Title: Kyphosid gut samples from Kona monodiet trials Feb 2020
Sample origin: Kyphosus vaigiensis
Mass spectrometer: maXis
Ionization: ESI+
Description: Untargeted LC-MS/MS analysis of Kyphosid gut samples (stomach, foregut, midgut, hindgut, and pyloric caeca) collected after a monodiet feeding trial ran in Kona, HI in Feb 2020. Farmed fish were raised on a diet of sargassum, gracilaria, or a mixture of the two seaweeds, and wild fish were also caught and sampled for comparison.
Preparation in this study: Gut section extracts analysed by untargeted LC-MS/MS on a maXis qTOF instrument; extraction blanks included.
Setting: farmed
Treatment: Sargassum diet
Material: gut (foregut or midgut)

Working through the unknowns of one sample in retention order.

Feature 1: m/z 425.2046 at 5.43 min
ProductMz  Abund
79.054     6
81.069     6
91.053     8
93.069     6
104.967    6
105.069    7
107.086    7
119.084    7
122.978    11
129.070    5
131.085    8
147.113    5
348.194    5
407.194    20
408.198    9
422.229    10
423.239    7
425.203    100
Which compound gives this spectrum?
Precursor loses H2O to 407.194. Low-mass fragments fit 131.085 C10H11+, 129.070 C10H9+, 107.086 C8H11+, 105.069 C8H9+, 79.054 C6H7+. No confident formula. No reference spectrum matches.

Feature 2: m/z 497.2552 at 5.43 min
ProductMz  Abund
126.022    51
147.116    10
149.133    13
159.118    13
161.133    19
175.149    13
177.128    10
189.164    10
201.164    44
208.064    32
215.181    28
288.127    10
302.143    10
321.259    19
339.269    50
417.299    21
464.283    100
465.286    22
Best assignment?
Tentative composition C24H42NaO7S+. This scan alone may not settle the call.

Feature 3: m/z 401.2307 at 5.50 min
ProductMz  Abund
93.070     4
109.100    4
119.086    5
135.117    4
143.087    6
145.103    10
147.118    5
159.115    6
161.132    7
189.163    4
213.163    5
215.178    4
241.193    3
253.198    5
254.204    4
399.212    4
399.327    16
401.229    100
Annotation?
Tentative composition C22H34NaO5+.

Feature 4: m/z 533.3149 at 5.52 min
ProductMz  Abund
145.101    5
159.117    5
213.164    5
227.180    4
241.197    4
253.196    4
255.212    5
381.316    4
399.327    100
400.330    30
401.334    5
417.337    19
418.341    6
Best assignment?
Assigned ions: 417.337 C24H49O3S+, 399.327 C24H47O2S+, 255.212 C19H27+, 213.164 C16H21+. [M+H]+ of C27H48O8S; a weak lead is CC(CCCC(CO)CO)C1CCC2C3C(O)CC4CC(OS(=O)(=O)O)CCC4(C)C3CC(O)C12C or something close to it. Class: Steroids and steroid derivatives.
Chance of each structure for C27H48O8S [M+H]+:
5b-Cyprinol sulfate, CC(CCCC(CO)COS(=O)(=O)O)C1CCC2C3C(O)CC4CC(O)CCC4(C)C3CC(O)C12C 25%
CC(CCCC(CO)CO)C1CCC2C3C(O)CC4CC(OS(=O)(=O)O)CCC4(C)C3CC(O)C12C 9%
CC(CO)C(CCC(C)C1CCC2C3C(O)CC4CC(O)CCC4(C)C3CC(O)C12C)OS(=O)(=O)O (in silico) 3%
something else 63%

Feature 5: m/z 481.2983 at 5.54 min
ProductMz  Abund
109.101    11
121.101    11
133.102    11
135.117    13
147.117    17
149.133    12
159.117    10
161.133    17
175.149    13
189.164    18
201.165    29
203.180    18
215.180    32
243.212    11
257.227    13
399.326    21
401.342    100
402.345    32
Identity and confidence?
Precursor loses SO3 to 401.342. Ion C27H45O5S+, likely [M+H-2H2O]+ of C27H48O7S; structure open. Class: Steroids and steroid derivatives.

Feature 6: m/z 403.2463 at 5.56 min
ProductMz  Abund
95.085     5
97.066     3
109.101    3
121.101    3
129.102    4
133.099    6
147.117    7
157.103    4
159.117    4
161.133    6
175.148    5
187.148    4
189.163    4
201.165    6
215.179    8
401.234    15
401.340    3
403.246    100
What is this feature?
Low-mass fragments fit 161.133 C12H17+, 159.117 C12H15+, 147.117 C11H15+, 121.101 C9H13+, 109.101 C8H13+, 95.085 C7H11+. No confident formula. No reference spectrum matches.

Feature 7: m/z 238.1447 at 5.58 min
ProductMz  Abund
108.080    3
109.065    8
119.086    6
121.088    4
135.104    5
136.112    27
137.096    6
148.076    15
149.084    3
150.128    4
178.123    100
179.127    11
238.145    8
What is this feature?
Precursor loses C2H4O2 to 178.123. Fragments: 178.123 C11H16NO+, 148.076 C9H10NO+, 137.096 C9H13O+, 136.112 C9H14N+, 119.086 C9H11+, 109.065 C7H9O+. Ion C13H20NO3+, likely [M+H]+ of C13H19NO3; structure open.

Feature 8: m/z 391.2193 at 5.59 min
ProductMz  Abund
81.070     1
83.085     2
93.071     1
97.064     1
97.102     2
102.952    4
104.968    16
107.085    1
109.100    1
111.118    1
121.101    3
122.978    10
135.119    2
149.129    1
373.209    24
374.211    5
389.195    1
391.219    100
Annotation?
Precursor loses H2O to 373.209. Low-mass fragments fit 121.101 C9H13+, 109.100 C8H13+, 97.102 C7H13+, 83.085 C6H11+. No confident formula. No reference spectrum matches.

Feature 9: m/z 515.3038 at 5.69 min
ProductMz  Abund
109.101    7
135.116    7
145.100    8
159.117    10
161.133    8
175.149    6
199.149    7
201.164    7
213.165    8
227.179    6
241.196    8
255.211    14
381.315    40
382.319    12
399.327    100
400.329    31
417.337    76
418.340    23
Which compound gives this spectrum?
Ion C27H47O7S+, likely [M+H]+ of C27H46O7S; structure open.

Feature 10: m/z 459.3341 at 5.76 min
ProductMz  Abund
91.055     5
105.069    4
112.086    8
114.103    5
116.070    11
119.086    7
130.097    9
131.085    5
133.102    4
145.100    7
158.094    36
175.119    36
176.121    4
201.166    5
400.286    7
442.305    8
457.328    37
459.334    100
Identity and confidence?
Precursor loses NH3 to 442.305. Ion C26H43N4O3+, likely [M+H]+ of C26H42N4O3; structure open. Class: Carboxylic acids and derivatives.

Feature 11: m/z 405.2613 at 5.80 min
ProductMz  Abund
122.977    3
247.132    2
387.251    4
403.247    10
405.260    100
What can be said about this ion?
Precursor loses H2O to 387.251. Ion C22H38NaO5+, likely [M+Na]+ of C22H38O5; structure open.

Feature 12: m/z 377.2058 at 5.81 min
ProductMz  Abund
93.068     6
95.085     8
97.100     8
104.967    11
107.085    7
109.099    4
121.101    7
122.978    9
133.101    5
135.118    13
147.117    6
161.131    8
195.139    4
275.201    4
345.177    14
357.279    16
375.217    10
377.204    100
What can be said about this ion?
Precursor loses CH4O to 345.177. Low-mass fragments fit 147.117 C11H15+, 135.118 C10H15+, 133.101 C10H13+, 121.101 C9H13+, 107.085 C8H11+, 95.085 C7H11+. No confident formula. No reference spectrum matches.

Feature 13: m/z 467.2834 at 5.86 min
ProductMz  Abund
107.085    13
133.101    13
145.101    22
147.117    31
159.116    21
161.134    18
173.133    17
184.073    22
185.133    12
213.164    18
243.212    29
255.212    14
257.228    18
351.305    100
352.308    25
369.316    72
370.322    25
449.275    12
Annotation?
Composition C26H43O5S+; not identified further. This scan alone may not settle the call.

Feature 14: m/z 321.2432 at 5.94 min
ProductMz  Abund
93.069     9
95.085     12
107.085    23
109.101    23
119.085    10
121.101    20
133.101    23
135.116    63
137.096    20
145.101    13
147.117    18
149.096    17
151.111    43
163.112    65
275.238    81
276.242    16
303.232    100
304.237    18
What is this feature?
Precursor loses H2O to 303.232. Main product ions: 303.232 C20H31O2+, 275.238 C19H31O+, 163.112 C11H15O+, 151.111 C10H15O+, 135.116 C10H15+, 133.101 C10H13+. [M+H]+ of C20H32O3; a weak lead is 12,15-Epoxy-13,14-dimethyloctadeca-12,14,16-trienoic acid, CC=Cc1oc(CCCCCCCCCCC(=O)O)c(C)c1C or something close to it.
Chance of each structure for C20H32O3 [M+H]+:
12,15-Epoxy-13,14-dimethyloctadeca-12,14,16-trienoic acid, CC=Cc1oc(CCCCCCCCCCC(=O)O)c(C)c1C 56%
6-Oxocativic acid, CC1=CC(=O)C2C(C)(C)CCCC2(C)C1CCC(C)CC(=O)O 6%
something else 38%

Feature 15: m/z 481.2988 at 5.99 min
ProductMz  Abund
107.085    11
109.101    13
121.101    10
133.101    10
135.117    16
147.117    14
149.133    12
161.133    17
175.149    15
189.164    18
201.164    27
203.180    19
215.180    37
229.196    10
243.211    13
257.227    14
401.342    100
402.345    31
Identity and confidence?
Precursor loses SO3 to 401.342. Ion C27H45O5S+, likely [M+H-2H2O]+ of C27H48O7S; structure open. Class: Steroids and steroid derivatives.

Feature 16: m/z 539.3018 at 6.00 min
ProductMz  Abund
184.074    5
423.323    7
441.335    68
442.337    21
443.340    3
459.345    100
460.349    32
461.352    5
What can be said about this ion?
Precursor loses SO3 to 459.345. Ion C27H48NaO7S+, likely [M+Na]+ of C27H48O7S; structure open. Class: Steroids and steroid derivatives.

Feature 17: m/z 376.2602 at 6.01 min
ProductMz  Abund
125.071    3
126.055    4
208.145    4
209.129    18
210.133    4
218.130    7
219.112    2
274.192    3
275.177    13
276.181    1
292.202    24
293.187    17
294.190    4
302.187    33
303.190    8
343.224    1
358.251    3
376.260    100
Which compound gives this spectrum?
Likely CC(C)(C)C(=O)Nc1cc(NC(=O)C(C)(C)C)cc(NC(=O)C(C)(C)C)c1 (C21H33N3O3, [M+H]+). Class: Benzene and substituted derivatives.
Chance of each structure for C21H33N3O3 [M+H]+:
CC(C)(C)C(=O)Nc1cc(NC(=O)C(C)(C)C)cc(NC(=O)C(C)(C)C)c1 71%
something else 29%

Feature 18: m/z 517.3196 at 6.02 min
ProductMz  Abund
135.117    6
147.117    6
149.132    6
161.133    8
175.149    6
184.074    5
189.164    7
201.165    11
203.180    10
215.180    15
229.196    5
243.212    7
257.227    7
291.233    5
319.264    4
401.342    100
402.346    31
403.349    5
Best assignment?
Ion C27H49O7S+, likely [M+H]+ of C27H48O7S; structure open.

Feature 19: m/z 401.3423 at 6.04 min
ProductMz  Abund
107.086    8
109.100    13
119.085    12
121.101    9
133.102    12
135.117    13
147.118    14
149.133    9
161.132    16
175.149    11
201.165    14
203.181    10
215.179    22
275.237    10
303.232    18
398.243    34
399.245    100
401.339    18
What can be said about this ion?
Main product ions: 303.232 C20H31O2+, 215.179 C16H23+, 201.165 C15H21+, 161.132 C12H17+, 147.118 C11H15+, 109.100 C8H13+. Composition C27H45O2+; not identified further.

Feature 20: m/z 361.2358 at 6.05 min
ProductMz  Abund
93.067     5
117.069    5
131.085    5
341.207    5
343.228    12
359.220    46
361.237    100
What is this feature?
Ion C20H34NaO4+, likely [M+Na]+ of C20H34O4; structure open.

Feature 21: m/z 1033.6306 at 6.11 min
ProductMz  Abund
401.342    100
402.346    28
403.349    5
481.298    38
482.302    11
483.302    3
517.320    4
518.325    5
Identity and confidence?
Tentative composition C54H97O14S2+. Class: Steroids and steroid derivatives.

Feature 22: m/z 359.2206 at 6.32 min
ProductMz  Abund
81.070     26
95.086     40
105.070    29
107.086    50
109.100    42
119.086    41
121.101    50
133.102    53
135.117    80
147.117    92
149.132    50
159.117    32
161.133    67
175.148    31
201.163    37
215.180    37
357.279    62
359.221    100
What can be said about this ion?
Tentative composition C20H32NaO4+. Class: Prenol lipids. This scan alone may not settle the call.

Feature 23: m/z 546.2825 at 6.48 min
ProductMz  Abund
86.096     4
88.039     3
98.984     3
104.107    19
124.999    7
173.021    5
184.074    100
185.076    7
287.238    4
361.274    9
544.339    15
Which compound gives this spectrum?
Fragments: 361.274 C23H37O3+, 184.074 C5H15NO4P+, 104.107 C5H14NO+. Probably LPS 20:4, C26H44NO9P, as [M+H]+.

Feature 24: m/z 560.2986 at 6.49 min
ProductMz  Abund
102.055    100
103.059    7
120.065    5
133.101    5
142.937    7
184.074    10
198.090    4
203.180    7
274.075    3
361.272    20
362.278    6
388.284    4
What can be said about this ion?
Fragments: 361.272 C23H37O3+, 203.180 C15H23+, 133.101 C10H13+, 102.055 C4H8NO2+. Ion C27H47NO9P+, likely [M+H]+ of C27H46NO9P; structure open.
Chance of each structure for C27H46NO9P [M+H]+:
CCCCCC=CCC=CCC=CCC=CCCCC(=O)OC(CO)COP(=O)(O)OCCNCC(=O)O (in silico) 5%
CCCCCC=CCC=CCC=CCC=CCCCC(=O)OC(CO)COP(=O)(O)OCC(N)C(=O)OC (in silico) 5%
something else 90%

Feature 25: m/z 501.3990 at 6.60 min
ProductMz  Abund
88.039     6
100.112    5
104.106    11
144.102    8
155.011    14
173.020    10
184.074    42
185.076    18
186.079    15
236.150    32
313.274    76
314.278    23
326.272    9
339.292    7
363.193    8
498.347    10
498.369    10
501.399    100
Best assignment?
Low-mass fragments fit 100.112 C6H14N+, 88.039 C3H6NO2+. No confident formula. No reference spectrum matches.
